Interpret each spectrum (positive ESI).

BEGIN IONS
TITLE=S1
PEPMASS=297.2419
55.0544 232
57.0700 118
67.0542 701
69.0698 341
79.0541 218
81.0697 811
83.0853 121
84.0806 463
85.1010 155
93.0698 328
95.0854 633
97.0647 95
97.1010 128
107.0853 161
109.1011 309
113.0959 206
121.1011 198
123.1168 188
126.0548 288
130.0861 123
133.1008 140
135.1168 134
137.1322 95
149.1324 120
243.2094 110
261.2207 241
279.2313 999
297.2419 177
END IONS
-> Precursor loses H2O to 279.2313, 2 H2O to 261.2207, 3 H2O to 243.2094. Low-mass fragments fit 149.1324 C11H17+, 137.1322 C10H17+, 135.1168 C10H15+, 123.1168 C9H15+, 121.1011 C9H13+, 113.0959 C7H13O+, 109.1011 C8H13+, 107.0853 C8H11+, 97.1010 C7H13+, 97.0647 C6H9O+, 95.0854 C7H11+, 93.0698 C7H9+, 85.1010 C6H13+, 84.0806 C5H10N+, 83.0853 C6H11+, 81.0697 C6H9+, 79.0541 C6H7+, 69.0698 C5H9+, 67.0542 C5H7+, 57.0700 C4H9+, 55.0544 C4H7+. Often a marker: 84.0806 (lysine or pipecolate immonium); isomers are possible. Formula: undetermined. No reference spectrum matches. tR 5.5 min.

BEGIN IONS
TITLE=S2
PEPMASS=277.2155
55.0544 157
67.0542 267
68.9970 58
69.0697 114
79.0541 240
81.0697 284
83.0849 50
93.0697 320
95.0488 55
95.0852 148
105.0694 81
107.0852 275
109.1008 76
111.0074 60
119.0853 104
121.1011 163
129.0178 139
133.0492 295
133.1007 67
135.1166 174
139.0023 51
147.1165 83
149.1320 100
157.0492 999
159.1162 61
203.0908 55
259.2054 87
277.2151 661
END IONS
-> Composition C18H29O2+; not identified further. (p = 1.00). tR 5.4 min.
Fragment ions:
  55.0544 C4H7+
  67.0542 C5H7+
  68.9970 C3HO2+
  69.0697 C5H9+
  79.0541 C6H7+
  81.0697 C6H9+
  83.0849 C6H11+
  93.0697 C7H9+
  95.0488 C6H7O+
  95.0852 C7H11+
  105.0694 C8H9+
  107.0852 C8H11+
  109.1008 C8H13+
  119.0853 C9H11+
  121.1011 C9H13+
  133.1007 C10H13+
  135.1166 C10H15+
  147.1165 C11H15+
  149.1320 C11H17+
  159.1162 C12H15+
  259.2054 C18H27O+
  277.2151 C18H29O2+ precursor

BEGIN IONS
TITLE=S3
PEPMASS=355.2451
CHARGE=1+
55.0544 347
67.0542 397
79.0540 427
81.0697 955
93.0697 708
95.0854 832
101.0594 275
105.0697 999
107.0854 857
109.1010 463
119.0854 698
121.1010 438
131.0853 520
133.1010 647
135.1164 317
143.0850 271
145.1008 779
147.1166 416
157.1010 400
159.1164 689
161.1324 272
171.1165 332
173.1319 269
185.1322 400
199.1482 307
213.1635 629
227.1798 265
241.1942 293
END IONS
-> Low-mass fragments fit 173.1319 C13H17+, 171.1165 C13H15+, 161.1324 C12H17+, 159.1164 C12H15+, 157.1010 C12H13+, 147.1166 C11H15+, 145.1008 C11H13+, 143.0850 C11H11+, 135.1164 C10H15+, 133.1010 C10H13+, 131.0853 C10H11+, 121.1010 C9H13+, 119.0854 C9H11+, 109.1010 C8H13+, 107.0854 C8H11+, 105.0697 C8H9+, 101.0594 C5H9O2+, 95.0854 C7H11+, 93.0697 C7H9+, 81.0697 C6H9+, 79.0540 C6H7+, 67.0542 C5H7+, 55.0544 C4H7+. Formula candidates: C18H36NaO5+, score 0.11. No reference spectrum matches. tR 5.4 min.

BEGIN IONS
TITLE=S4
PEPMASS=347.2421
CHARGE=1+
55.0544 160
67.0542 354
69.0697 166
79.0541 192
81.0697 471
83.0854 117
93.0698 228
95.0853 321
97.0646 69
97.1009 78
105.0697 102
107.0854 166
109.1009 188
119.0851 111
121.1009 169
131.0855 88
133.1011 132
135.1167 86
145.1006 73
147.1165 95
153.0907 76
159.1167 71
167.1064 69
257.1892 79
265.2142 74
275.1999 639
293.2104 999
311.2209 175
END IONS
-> C18H35O6+; most likely C18H34O6 as [M+H]+. No structure assigned. Likely class: Fatty Acyls. (p = 0.98). tR 5.2 min.
Fragment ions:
  55.0544 C4H7+
  67.0542 C5H7+
  69.0697 C5H9+
  79.0541 C6H7+
  81.0697 C6H9+
  83.0854 C6H11+
  93.0698 C7H9+
  95.0853 C7H11+
  97.0646 C6H9O+
  97.1009 C7H13+
  105.0697 C8H9+
  107.0854 C8H11+
  109.1009 C8H13+
  119.0851 C9H11+
  121.1009 C9H13+
  131.0855 C10H11+
  133.1011 C10H13+
  135.1167 C10H15+
  145.1006 C11H13+
  147.1165 C11H15+
  153.0907 C9H13O2+
  159.1167 C12H15+
  167.1064 C10H15O2+
  257.1892 C18H25O+
  275.1999 C18H27O2+
  293.2104 C18H29O3+
  311.2209 C18H31O4+
Possible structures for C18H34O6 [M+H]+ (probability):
  Phloionic acid, O=C(O)CCCCCCCC(O)C(O)CCCCCCCC(=O)O 30%
  none of these 70%

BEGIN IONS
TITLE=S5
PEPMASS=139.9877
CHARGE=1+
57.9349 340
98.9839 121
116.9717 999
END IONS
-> Likely inorganic or metal-containing ion. (p = 0.80). tR 5.3 min.

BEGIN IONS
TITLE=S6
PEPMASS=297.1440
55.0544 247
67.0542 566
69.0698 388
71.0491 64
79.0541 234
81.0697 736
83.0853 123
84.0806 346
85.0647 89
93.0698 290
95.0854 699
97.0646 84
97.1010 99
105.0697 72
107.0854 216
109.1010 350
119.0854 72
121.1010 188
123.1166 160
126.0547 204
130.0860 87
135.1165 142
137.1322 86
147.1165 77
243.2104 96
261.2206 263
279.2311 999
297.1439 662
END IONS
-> C14H21N2O5+; most likely C14H20N2O5 as [M+H]+. No structure assigned. Likely class: Carboxylic acids and derivatives. A better scan would help confirm this. (p = 0.88). tR 5.4 min.
Fragment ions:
  55.0544 C4H7+
  67.0542 C5H7+
  69.0698 C5H9+
  71.0491 C4H7O+
  79.0541 C6H7+
  81.0697 C6H9+
  83.0853 C6H11+
  84.0806 C5H10N+
  85.0647 C5H9O+
  93.0698 C7H9+
  95.0854 C7H11+
  97.0646 C6H9O+
  97.1010 C7H13+
  105.0697 C8H9+
  107.0854 C8H11+
  109.1010 C8H13+
  119.0854 C9H11+
  121.1010 C9H13+
  123.1166 C9H15+
  126.0547 C6H8NO2+
  130.0860 C6H12NO2+
  135.1165 C10H15+
  137.1322 C10H17+
  147.1165 C11H15+
  297.1439 C14H21N2O5+ precursor
Possible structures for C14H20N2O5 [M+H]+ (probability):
  CC(=O)NC(CCCCn1cc(O)c(=O)cc1C)C(=O)O (in silico) 9%
  CC(=O)NC(CCCCn1ccc(=O)c(O)c1C)C(=O)O (in silico) 6%
  none of these 85%

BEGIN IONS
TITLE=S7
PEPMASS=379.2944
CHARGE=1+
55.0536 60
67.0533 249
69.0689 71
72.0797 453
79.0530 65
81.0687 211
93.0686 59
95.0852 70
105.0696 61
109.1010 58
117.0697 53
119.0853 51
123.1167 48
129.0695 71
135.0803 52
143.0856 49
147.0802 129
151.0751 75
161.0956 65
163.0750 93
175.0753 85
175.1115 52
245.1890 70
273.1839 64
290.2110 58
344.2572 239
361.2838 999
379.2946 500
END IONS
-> C22H39N2O3+; most likely C22H38N2O3 as [M+H]+. No structure assigned. (p = 0.74). tR 5.4 min.
Fragment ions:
  55.0536 C4H7+
  67.0533 C5H7+
  69.0689 C5H9+
  72.0797 C4H10N+
  95.0852 C7H11+
  105.0696 C8H9+
  109.1010 C8H13+
  117.0697 C9H9+
  119.0853 C9H11+
  123.1167 C9H15+
  129.0695 C10H9+
  135.0803 C9H11O+
  143.0856 C11H11+
  147.0802 C10H11O+
  151.0751 C9H11O2+
  161.0956 C11H13O+
  163.0750 C10H11O2+
  175.0753 C11H11O2+
  175.1115 C12H15O+
  245.1890 C17H25O+
  290.2110 C18H28NO2+
  344.2572 C22H34NO2+
  361.2838 C22H37N2O2+
  379.2946 C22H39N2O3+ precursor

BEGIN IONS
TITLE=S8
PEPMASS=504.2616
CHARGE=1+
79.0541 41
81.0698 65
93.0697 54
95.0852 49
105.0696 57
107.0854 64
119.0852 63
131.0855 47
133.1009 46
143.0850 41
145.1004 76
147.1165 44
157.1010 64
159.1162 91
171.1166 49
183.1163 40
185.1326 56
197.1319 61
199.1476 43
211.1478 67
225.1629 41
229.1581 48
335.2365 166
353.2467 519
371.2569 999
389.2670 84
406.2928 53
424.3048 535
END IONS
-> Composition C24H42NO8S+; not identified further. tR 5.4 min.

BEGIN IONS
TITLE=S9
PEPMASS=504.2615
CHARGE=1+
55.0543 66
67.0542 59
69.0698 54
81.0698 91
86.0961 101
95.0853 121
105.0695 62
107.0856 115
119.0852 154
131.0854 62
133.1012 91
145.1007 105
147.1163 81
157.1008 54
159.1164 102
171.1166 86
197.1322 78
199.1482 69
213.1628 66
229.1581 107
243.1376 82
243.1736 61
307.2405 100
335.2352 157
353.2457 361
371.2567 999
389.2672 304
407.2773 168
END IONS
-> Composition C24H42NO8S+; not identified further. tR 5.2 min.

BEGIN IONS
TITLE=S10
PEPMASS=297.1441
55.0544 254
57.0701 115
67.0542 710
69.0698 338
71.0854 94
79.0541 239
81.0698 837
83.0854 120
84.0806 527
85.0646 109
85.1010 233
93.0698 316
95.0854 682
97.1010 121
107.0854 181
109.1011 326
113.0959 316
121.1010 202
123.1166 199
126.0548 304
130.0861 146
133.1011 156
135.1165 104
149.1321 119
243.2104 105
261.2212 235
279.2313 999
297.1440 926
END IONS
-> C14H21N2O5+; most likely C14H20N2O5 as [M+H]+. No structure assigned. Likely class: Carboxylic acids and derivatives. A better scan would help confirm this. (p = 0.89). tR 5.5 min.
Fragment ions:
  55.0544 C4H7+
  57.0701 C4H9+
  67.0542 C5H7+
  69.0698 C5H9+
  71.0854 C5H11+
  79.0541 C6H7+
  81.0698 C6H9+
  83.0854 C6H11+
  84.0806 C5H10N+
  85.0646 C5H9O+
  85.1010 C6H13+
  93.0698 C7H9+
  95.0854 C7H11+
  97.1010 C7H13+
  107.0854 C8H11+
  109.1011 C8H13+
  113.0959 C7H13O+
  121.1010 C9H13+
  123.1166 C9H15+
  126.0548 C6H8NO2+
  130.0861 C6H12NO2+
  133.1011 C10H13+
  135.1165 C10H15+
  149.1321 C11H17+
  297.1440 C14H21N2O5+ precursor
Possible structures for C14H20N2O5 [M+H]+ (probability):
  CC(=O)NC(CCCCn1cc(O)c(=O)cc1C)C(=O)O (in silico) 9%
  CC(=O)NC(CCCCn1ccc(=O)c(O)c1C)C(=O)O (in silico) 6%
  none of these 85%

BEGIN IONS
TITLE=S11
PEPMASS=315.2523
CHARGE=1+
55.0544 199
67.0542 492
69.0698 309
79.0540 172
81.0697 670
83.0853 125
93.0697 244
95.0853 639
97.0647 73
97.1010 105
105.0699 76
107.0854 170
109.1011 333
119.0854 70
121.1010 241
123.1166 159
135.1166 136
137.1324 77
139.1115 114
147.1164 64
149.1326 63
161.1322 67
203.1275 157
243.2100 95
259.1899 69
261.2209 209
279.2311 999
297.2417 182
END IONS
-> Tentatively the lipid FA 18:1;O2 (C18H34O4, [M+H]+). (p = 0.55). tR 5.4 min.
Fragment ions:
  55.0544 C4H7+
  67.0542 C5H7+
  69.0698 C5H9+
  79.0540 C6H7+
  81.0697 C6H9+
  83.0853 C6H11+
  93.0697 C7H9+
  95.0853 C7H11+
  97.0647 C6H9O+
  97.1010 C7H13+
  105.0699 C8H9+
  107.0854 C8H11+
  109.1011 C8H13+
  119.0854 C9H11+
  121.1010 C9H13+
  123.1166 C9H15+
  135.1166 C10H15+
  137.1324 C10H17+
  139.1115 C9H15O+
  147.1164 C11H15+
  149.1326 C11H17+
  161.1322 C12H17+
  203.1275 C10H19O4+
  243.2100 C18H27+
  259.1899 C14H27O4+
  261.2209 C18H29O+
  279.2311 C18H31O2+
  297.2417 C18H33O3+

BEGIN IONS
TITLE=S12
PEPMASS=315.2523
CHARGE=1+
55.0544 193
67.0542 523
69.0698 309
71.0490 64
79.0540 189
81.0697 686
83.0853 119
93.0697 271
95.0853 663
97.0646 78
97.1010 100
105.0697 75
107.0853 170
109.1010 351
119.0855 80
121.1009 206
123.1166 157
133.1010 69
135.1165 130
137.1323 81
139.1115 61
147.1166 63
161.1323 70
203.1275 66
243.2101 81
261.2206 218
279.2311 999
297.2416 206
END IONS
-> Tentatively the lipid FA 18:1;O2 (C18H34O4, [M+H]+). (p = 0.55). tR 5.3 min.
Fragment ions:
  55.0544 C4H7+
  67.0542 C5H7+
  69.0698 C5H9+
  71.0490 C4H7O+
  79.0540 C6H7+
  81.0697 C6H9+
  83.0853 C6H11+
  93.0697 C7H9+
  95.0853 C7H11+
  97.0646 C6H9O+
  97.1010 C7H13+
  105.0697 C8H9+
  107.0853 C8H11+
  109.1010 C8H13+
  119.0855 C9H11+
  121.1009 C9H13+
  123.1166 C9H15+
  133.1010 C10H13+
  135.1165 C10H15+
  137.1323 C10H17+
  139.1115 C9H15O+
  147.1166 C11H15+
  161.1323 C12H17+
  203.1275 C10H19O4+
  243.2101 C18H27+
  261.2206 C18H29O+
  279.2311 C18H31O2+
  297.2416 C18H33O3+

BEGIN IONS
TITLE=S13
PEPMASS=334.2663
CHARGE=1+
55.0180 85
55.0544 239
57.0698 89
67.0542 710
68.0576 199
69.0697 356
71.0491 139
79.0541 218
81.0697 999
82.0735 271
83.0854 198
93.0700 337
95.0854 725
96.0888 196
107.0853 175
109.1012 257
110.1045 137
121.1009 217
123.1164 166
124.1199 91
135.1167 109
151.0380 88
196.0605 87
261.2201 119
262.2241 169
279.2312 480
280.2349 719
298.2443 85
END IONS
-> C18H37O5+; most likely C18H36O5 as [M+H]+. No structure assigned. Likely class: Fatty Acyls. The selected precursor is its M+1 isotope peak. (p = 0.90). tR 5.5 min.

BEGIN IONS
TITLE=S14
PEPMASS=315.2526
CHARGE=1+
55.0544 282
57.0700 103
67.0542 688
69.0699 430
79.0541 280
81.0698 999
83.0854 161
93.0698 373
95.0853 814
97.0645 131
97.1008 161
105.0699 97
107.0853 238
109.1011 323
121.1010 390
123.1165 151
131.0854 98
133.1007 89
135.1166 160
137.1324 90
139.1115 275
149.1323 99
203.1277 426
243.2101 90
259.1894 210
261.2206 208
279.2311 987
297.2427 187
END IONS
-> Tentatively the lipid FA 18:1;O2 (C18H34O4, [M+H]+). (p = 0.55). tR 5.5 min.
Fragment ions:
  55.0544 C4H7+
  57.0700 C4H9+
  67.0542 C5H7+
  69.0699 C5H9+
  79.0541 C6H7+
  81.0698 C6H9+
  83.0854 C6H11+
  93.0698 C7H9+
  95.0853 C7H11+
  97.0645 C6H9O+
  97.1008 C7H13+
  105.0699 C8H9+
  107.0853 C8H11+
  109.1011 C8H13+
  121.1010 C9H13+
  123.1165 C9H15+
  131.0854 C10H11+
  133.1007 C10H13+
  135.1166 C10H15+
  137.1324 C10H17+
  139.1115 C9H15O+
  149.1323 C11H17+
  203.1277 C10H19O4+
  243.2101 C18H27+
  259.1894 C14H27O4+
  261.2206 C18H29O+
  279.2311 C18H31O2+
  297.2427 C18H33O3+

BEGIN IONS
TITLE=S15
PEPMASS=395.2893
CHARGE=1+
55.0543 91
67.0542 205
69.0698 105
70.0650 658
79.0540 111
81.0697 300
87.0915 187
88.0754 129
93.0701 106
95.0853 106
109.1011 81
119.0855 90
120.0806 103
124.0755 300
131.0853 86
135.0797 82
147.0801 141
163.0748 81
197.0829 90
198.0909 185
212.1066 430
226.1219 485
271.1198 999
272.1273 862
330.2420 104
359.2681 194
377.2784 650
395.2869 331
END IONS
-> Tentative composition C22H39N2O4+. (p = 0.74). tR 5.4 min.
Fragment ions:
  55.0543 C4H7+
  67.0542 C5H7+
  69.0698 C5H9+
  70.0650 C4H8N+
  79.0540 C6H7+
  81.0697 C6H9+
  87.0915 C4H11N2+
  88.0754 C4H10NO+
  93.0701 C7H9+
  95.0853 C7H11+
  109.1011 C8H13+
  119.0855 C9H11+
  120.0806 C8H10N+
  124.0755 C7H10NO+
  131.0853 C10H11+
  135.0797 C9H11O+
  147.0801 C10H11O+
  163.0748 C10H11O2+
  198.0909 C13H12NO+
  212.1066 C14H14NO+
  330.2420 C21H32NO2+
  359.2681 C22H35N2O2+
  377.2784 C22H37N2O3+
  395.2869 C22H39N2O4+ precursor

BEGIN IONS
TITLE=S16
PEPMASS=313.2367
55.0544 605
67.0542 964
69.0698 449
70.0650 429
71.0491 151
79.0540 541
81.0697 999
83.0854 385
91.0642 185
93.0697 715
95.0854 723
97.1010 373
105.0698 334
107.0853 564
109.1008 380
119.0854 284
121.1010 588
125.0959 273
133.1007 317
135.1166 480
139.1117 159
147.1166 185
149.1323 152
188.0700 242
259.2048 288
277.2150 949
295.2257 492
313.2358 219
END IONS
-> Precursor loses H2O to 295.2257, 2 H2O to 277.2150, 3 H2O to 259.2048. Low-mass fragments fit 149.1323 C11H17+, 139.1117 C9H15O+, 135.1166 C10H15+, 125.0959 C8H13O+, 121.1010 C9H13+, 109.1008 C8H13+, 107.0853 C8H11+, 105.0698 C8H9+, 97.1010 C7H13+, 95.0854 C7H11+, 93.0697 C7H9+, 83.0854 C6H11+, 81.0697 C6H9+, 79.0540 C6H7+, 71.0491 C4H7O+, 70.0650 C4H8N+, 69.0698 C5H9+, 67.0542 C5H7+, 55.0544 C4H7+. Often a marker: 70.0650 (proline immonium); isomers are possible. Formula: undetermined. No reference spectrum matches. tR 5.3 min.

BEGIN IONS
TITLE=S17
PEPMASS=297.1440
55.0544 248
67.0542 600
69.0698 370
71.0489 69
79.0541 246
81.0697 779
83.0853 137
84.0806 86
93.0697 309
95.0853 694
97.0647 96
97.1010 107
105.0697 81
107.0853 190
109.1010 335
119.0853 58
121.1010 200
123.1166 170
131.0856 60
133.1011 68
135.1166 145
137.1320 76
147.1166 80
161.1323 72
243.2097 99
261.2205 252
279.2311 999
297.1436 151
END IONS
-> C14H21N2O5+; most likely C14H20N2O5 as [M+H]+. No structure assigned. Likely class: Carboxylic acids and derivatives. A better scan would help confirm this. (p = 0.89). tR 5.3 min.
Fragment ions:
  55.0544 C4H7+
  67.0542 C5H7+
  69.0698 C5H9+
  71.0489 C4H7O+
  79.0541 C6H7+
  81.0697 C6H9+
  83.0853 C6H11+
  84.0806 C5H10N+
  93.0697 C7H9+
  95.0853 C7H11+
  97.0647 C6H9O+
  97.1010 C7H13+
  105.0697 C8H9+
  107.0853 C8H11+
  109.1010 C8H13+
  119.0853 C9H11+
  121.1010 C9H13+
  123.1166 C9H15+
  131.0856 C10H11+
  133.1011 C10H13+
  135.1166 C10H15+
  137.1320 C10H17+
  147.1166 C11H15+
  161.1323 C12H17+
  297.1436 C14H21N2O5+ precursor
Possible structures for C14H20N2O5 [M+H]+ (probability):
  CC(=O)NC(CCCCn1cc(O)c(=O)cc1C)C(=O)O (in silico) 9%
  CC(=O)NC(CCCCn1ccc(=O)c(O)c1C)C(=O)O (in silico) 6%
  none of these 85%

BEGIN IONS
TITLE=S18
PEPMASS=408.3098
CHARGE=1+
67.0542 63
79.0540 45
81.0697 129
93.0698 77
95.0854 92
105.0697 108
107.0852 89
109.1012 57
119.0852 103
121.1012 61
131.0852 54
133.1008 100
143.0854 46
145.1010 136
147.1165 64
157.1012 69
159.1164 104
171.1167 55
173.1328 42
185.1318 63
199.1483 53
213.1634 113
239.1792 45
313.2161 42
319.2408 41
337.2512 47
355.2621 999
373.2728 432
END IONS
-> Tentatively 7alpha-hydroxy-3-oxo-5beta-cholan-24-oate, CC(CCC(=O)O)C1CCC2C3C(O)CC4CC(=O)CCC4(C)C3CCC12C or a related isomer (C24H38O4, [M+NH4]+). Likely class: Steroids and steroid derivatives. (p = 0.67). tR 5.5 min.
Fragment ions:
  67.0542 C5H7+
  79.0540 C6H7+
  81.0697 C6H9+
  93.0698 C7H9+
  95.0854 C7H11+
  105.0697 C8H9+
  107.0852 C8H11+
  109.1012 C8H13+
  119.0852 C9H11+
  121.1012 C9H13+
  131.0852 C10H11+
  133.1008 C10H13+
  143.0854 C11H11+
  145.1010 C11H13+
  147.1165 C11H15+
  157.1012 C12H13+
  159.1164 C12H15+
  171.1167 C13H15+
  173.1328 C13H17+
  185.1318 C14H17+
  199.1483 C15H19+
  213.1634 C16H21+
  313.2161 C21H29O2+
  319.2408 C24H31+
  337.2512 C24H33O+
  355.2621 C24H35O2+
  373.2728 C24H37O3+
Possible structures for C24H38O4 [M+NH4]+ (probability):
  Apocholic acid, CC(CCC(=O)O)C1CCC2=C3CCC4CC(O)CCC4(C)C3CC(O)C21C 30%
  7alpha-hydroxy-3-oxo-5beta-cholan-24-oate, CC(CCC(=O)O)C1CCC2C3C(O)CC4CC(=O)CCC4(C)C3CCC12C 12%
  none of these 58%

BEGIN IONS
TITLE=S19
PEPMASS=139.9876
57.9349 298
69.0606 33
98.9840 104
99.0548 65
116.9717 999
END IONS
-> Likely inorganic or metal-containing ion. A better scan would help confirm this. (p = 0.78). tR 5.5 min.

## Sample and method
Sample origin: Mus musculus
MS platform: Q Exactive
Study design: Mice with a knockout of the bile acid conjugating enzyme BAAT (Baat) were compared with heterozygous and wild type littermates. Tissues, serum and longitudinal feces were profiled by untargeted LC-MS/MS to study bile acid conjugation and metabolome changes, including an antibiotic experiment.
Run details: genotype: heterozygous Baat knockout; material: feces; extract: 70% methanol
Study: BAAT knockout mouse metabolome
Keywords: Mouse, bile acid, BAAT
